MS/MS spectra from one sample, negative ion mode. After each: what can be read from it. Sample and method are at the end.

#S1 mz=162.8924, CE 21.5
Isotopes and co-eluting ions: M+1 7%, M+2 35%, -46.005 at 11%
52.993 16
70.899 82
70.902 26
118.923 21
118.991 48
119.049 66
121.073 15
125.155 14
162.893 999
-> Reads as inorganic or metal-containing ion. This scan alone may not settle the call. Elutes at 25.4 min.

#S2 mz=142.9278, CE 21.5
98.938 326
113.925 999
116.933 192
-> Reads as inorganic or metal-containing ion. This scan alone may not settle the call. The spectrum may be mixed. Elutes at 25.4 min.

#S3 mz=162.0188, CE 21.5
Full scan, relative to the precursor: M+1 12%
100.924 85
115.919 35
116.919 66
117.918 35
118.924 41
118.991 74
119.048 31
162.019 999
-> Reads as inorganic or metal-containing ion. Elutes at 25.4 min.

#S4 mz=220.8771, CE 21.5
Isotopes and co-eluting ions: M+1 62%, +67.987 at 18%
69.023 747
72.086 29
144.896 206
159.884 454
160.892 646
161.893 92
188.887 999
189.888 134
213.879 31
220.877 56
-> Reads as inorganic or metal-containing ion. Elutes at 25.5 min.

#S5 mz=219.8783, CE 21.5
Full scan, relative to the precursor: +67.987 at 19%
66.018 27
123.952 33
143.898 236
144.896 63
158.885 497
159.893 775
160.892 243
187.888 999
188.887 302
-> Reads as inorganic or metal-containing ion. Elutes at 25.5 min.

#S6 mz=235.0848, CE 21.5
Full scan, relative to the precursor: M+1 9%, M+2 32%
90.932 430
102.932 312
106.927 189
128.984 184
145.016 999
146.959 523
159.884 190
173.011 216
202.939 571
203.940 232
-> Reads as inorganic or metal-containing ion. This scan alone may not settle the call. Elutes at 25.5 min.

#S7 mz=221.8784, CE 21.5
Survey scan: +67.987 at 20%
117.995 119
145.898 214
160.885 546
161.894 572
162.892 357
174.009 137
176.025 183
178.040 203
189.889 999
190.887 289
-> Reads as inorganic or metal-containing ion. Elutes at 25.5 min.

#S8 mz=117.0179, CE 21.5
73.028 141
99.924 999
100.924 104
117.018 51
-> Reads as inorganic or metal-containing ion. The spectrum may be mixed. Elutes at 25.5 min.

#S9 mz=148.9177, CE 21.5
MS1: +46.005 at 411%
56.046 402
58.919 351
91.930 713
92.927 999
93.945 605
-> Reads as inorganic or metal-containing ion. Elutes at 25.5 min.

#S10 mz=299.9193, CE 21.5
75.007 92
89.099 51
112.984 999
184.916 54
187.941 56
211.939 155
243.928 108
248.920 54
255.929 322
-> Reads as inorganic or metal-containing ion. Elutes at 25.5 min.

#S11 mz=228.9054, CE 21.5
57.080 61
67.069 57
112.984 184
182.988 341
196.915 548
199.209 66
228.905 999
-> Reads as inorganic or metal-containing ion. The spectrum may be mixed. Elutes at 25.5 min.

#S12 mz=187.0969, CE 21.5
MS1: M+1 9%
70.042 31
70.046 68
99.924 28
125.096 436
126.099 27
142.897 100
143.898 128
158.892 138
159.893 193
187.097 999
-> Reads as inorganic or metal-containing ion. This scan alone may not settle the call. Elutes at 25.5 min.

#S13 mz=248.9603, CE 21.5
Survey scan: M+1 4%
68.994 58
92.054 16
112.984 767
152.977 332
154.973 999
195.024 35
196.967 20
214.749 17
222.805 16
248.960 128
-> Reads as inorganic or metal-containing ion. Elutes at 25.5 min.

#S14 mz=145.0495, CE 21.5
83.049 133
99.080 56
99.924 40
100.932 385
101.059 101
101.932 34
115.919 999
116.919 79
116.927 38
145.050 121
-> Reads as inorganic or metal-containing ion. The spectrum may be mixed. Elutes at 25.5 min.

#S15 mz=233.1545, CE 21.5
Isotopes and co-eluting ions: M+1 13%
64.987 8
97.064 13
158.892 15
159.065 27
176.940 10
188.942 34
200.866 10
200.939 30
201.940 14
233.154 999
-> Reads as inorganic or metal-containing ion. This scan alone may not settle the call. Elutes at 25.5 min.

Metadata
Species: Solanum lycopersicum
MS platform: Thermo Q Exactive Plus Orbitrap
Study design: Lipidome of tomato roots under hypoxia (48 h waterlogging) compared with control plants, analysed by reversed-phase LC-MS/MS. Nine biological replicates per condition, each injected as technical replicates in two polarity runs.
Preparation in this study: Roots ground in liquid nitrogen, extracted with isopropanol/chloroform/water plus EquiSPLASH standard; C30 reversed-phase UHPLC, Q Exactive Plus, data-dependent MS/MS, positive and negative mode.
Sample: material: roots; strain: Moneymaker; treatment: control (no waterlogging); method: C30 reversed phase, negative mode; extract: isopropanol/chloroform/methanol lipid extraction
Project: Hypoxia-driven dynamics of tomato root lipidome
